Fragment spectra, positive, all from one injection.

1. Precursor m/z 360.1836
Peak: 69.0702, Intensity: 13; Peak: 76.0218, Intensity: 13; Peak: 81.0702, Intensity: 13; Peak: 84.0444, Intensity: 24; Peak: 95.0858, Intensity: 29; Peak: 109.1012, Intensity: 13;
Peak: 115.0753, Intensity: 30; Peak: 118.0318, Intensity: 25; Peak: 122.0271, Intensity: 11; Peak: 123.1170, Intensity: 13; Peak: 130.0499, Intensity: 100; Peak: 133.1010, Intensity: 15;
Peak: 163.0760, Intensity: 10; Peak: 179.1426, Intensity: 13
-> Best ion formula, uncertain: C17H30NO5S+. Class: Carboxylic acids and derivatives. Retention 5.0 min.
Peaks: 69.0702 C5H9+; 76.0218 C2H6NS+; 81.0702 C6H9+; 84.0444 C4H6NO+; 95.0858 C7H11+; 109.1012 C8H13+; 115.0753 C6H11O2+; 118.0318 C4H8NOS+; 122.0271 C3H8NO2S+; 123.1170 C9H15+; 130.0499 C5H8NO3+; 133.1010 C10H13+; 163.0760 C10H11O2+; 179.1426 C12H19O+

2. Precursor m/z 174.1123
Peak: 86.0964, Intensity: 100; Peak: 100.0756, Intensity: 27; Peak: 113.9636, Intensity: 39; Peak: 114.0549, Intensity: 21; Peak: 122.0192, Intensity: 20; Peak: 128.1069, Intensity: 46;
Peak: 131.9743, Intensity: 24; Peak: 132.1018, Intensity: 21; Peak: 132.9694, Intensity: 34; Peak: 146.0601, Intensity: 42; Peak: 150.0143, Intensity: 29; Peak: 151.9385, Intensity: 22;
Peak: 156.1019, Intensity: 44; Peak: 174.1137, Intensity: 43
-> C8H16NO3+; most likely C8H15NO3 as [M+H]+. No structure assigned. Class: Carboxylic acids and derivatives. Retention 5.2 min.
Peaks: 86.0964 C5H12N+; 100.0756 C5H10NO+; 114.0549 C5H8NO2+; 128.1069 C7H14NO+; 132.1018 C6H14NO2+; 156.1019 C8H14NO2+; 174.1137 C8H16NO3+ precursor
Structure candidates for C8H15NO3 [M+H]+, most likely first: N-acetyl-l-leucine, CC(=O)NC(CC(C)C)C(=O)O (26%); N-Acetyl-allo-isoleucine, CCC(C)C(NC(C)=O)C(=O)O (12%); N-acetyl-d-norleucine, CCCCC(NC(C)=O)C(=O)O (4%); something else (58%)

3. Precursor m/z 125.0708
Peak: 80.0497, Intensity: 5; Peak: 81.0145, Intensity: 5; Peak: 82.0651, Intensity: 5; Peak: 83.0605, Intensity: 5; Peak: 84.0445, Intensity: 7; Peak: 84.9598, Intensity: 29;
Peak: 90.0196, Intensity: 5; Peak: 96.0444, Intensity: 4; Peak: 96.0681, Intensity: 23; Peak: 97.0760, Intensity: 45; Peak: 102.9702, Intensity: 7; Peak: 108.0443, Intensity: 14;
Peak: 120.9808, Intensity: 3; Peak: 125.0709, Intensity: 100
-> C6H9N2O+; most likely C6H8N2O as [M+H]+. No structure assigned. Retention 5.0 min.
Peaks: 80.0497 C5H6N+; 82.0651 C5H8N+; 83.0605 C4H7N2+; 84.0445 C4H6NO+; 96.0444 C5H6NO+; 97.0760 C5H9N2+; 108.0443 C6H6NO+; 125.0709 C6H9N2O+ precursor

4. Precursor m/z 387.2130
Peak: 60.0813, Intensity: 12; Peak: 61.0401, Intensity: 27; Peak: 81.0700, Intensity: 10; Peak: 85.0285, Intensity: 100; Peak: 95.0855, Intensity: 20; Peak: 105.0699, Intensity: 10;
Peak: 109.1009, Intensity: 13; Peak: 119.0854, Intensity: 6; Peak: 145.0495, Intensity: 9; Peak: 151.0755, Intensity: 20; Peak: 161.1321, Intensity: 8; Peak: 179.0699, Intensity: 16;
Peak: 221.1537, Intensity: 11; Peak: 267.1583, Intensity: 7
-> Best ion formula, uncertain: C21H32NaO5+. Another ion of the same compound would help confirm this. Retention 5.0 min.
Peaks: 81.0700 C6H9+; 85.0285 C4H5O2+; 95.0855 C7H11+; 105.0699 C8H9+; 109.1009 C8H13+; 119.0854 C9H11+; 145.0495 C6H9O4+; 151.0755 C9H11O2+; 161.1321 C12H17+; 179.0699 C10H11O3+; 221.1537 C14H21O2+; 267.1583 C15H23O4+

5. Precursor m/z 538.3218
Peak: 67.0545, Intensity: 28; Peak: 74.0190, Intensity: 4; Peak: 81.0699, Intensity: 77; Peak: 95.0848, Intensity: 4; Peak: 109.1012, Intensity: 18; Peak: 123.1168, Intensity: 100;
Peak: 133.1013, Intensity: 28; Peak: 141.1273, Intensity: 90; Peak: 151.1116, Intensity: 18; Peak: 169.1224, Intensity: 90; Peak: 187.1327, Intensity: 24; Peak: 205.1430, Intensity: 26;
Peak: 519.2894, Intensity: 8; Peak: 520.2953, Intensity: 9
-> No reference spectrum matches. Ranked ion formulas (unconfirmed): C25H48NO11+ (score 0.84, explains 81%). The first would be C25H44O11 as [M+NH4]+. If C25H48NO11+: fragments: 205.1430 C10H21O4+, 187.1327 C10H19O3+, 169.1224 C10H17O2+, 151.1116 C10H15O+, 141.1273 C9H17O+, 133.1013 C10H13+, 123.1168 C9H15+, 109.1012 C8H13+, 95.0848 C7H11+, 81.0699 C6H9+, 67.0545 C5H7+. Retention 5.1 min.

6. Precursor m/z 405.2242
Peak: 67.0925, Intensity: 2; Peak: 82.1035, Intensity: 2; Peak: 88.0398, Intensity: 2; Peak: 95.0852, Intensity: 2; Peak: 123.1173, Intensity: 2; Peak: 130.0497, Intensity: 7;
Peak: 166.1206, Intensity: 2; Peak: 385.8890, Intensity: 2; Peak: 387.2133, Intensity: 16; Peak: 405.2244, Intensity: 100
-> Best ion formula, uncertain: C21H34NaO6+. Retention 5.1 min.
Peaks: 95.0852 C7H11+; 123.1173 C9H15+; 387.2133 C21H32NaO5+; 405.2244 C21H34NaO6+ precursor

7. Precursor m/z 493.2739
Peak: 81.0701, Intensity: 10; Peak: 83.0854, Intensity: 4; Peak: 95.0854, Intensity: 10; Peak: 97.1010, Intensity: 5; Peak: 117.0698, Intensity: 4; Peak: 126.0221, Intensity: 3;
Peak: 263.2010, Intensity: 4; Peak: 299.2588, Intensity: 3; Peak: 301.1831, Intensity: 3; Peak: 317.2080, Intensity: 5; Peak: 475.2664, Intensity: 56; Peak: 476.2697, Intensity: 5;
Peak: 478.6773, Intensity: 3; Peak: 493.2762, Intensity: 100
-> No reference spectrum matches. Ranked ion formulas (unconfirmed): C22H41N2O10+ (score 0.44, explains 72%). Small ions: 117.0698 C9H9+, 97.1010 C7H13+, 95.0854 C7H11+, 83.0854 C6H11+, 81.0701 C6H9+. Retention 5.1 min.

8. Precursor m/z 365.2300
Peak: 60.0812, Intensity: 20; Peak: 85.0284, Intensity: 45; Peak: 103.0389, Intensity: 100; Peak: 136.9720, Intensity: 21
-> Best ion formula, uncertain: C19H34NaO5+. Another ion of the same compound would help confirm this. Retention 5.2 min.
Peaks: 85.0284 C4H5O2+; 103.0389 C4H7O3+

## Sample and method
Sample origin: Homo sapiens
Mass spectrometer: Q Exactive
Preparation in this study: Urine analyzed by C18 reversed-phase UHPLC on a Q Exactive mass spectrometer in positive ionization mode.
Sample metadata: method: C18 RP-UHPLC positive mode, Q Exactive; material: urine; clinical group: type 1 diabetes
Study: SEED Grants - - Urine
Accession: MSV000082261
